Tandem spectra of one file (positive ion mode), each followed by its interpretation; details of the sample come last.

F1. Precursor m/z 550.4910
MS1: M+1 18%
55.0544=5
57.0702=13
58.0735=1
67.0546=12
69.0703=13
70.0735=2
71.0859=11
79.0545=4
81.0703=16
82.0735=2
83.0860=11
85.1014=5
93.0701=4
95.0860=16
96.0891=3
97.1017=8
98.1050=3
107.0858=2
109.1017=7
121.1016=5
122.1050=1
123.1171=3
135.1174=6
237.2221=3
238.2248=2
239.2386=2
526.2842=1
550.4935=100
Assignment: Tentative composition C35H65O4+. Elutes at 10.3 min. Collision energy 35.

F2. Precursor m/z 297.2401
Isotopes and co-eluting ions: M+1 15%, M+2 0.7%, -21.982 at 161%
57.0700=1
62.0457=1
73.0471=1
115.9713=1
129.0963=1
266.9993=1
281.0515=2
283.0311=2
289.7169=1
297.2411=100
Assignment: Likely siloxane background ion. A better scan would help confirm this. Elutes at 10.3 min. Collision energy 35.

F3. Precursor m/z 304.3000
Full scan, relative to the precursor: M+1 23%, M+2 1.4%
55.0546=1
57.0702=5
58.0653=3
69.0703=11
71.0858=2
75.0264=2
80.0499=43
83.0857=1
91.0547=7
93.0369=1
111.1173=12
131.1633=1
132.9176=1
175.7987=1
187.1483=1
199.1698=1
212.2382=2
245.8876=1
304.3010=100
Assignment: Likely Cetylpyridinium, CCCCCCCCCCCCCCCC[n+]1ccccc1 or a close isomer (C21H38N, [M]+). Likely class: Pyridines and derivatives. Elutes at 10.3 min. Collision energy 35.
Ranked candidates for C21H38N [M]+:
  Cetylpyridinium, CCCCCCCCCCCCCCCC[n+]1ccccc1: 0.81
  Benzododecinium, CCCCCCCCCCCC[N+](C)(C)Cc1ccccc1: 0.03
  other: 0.16
Assigned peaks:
  304.3010 = precursor
  212.2382 = C14H30N+ loss of C7H8
  111.1173 = C8H15+ loss of C13H23N
  91.0547 = C7H7+
  80.0499 = C5H6N+
  71.0858 = C5H11+
  69.0703 = C5H9+
  58.0653 = C3H8N+
  57.0702 = C4H9+

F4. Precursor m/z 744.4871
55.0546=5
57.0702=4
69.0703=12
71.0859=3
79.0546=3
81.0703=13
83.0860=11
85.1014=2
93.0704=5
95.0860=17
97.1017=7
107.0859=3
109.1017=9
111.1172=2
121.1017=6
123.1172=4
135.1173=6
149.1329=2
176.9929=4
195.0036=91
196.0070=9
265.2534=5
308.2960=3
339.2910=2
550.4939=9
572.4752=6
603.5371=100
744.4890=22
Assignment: Tentative composition C38H73NaO10P+. The spectrum may be mixed. Elutes at 10.3 min. Collision energy 35.

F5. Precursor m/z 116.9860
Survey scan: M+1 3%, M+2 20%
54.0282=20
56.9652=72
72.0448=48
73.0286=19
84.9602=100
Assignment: Likely inorganic or metal-containing ion. Elutes at 10.3 min. Collision energy 35.

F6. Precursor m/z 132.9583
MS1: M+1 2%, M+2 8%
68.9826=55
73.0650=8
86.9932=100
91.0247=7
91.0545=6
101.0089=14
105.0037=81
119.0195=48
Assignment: Formula: undetermined. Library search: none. Elutes at 10.3 min. Collision energy 35.

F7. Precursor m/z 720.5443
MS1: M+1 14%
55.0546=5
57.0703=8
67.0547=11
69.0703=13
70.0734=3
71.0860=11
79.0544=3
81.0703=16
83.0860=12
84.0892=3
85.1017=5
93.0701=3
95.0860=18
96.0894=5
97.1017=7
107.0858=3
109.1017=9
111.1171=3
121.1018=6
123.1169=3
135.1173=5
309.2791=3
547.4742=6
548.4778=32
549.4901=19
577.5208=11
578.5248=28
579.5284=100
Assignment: Precursor loses C2H8NO4P to 579.5284. By mass alone: 135.1173 C10H15+, 121.1018 C9H13+, 109.1017 C8H13+, 97.1017 C7H13+, 95.0860 C7H11+, 85.1017 C6H13+, 83.0860 C6H11+, 81.0703 C6H9+, 71.0860 C5H11+, 69.0703 C5H9+, 67.0547 C5H7+, 57.0703 C4H9+, 55.0546 C4H7+. Formula: undetermined. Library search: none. Elutes at 10.3 min. Collision energy 35.

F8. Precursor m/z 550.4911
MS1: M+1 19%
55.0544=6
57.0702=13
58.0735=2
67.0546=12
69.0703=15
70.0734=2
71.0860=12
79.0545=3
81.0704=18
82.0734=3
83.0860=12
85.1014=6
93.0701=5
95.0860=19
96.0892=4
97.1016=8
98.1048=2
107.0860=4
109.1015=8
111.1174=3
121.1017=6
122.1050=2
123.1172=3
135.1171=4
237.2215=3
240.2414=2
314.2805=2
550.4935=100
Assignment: Tentative composition C35H65O4+. Elutes at 10.3 min. Collision energy 35.

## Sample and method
Organism or sample type: Vibrio cholerae
Instrument: Thermo Fusion Orbitrap
Sample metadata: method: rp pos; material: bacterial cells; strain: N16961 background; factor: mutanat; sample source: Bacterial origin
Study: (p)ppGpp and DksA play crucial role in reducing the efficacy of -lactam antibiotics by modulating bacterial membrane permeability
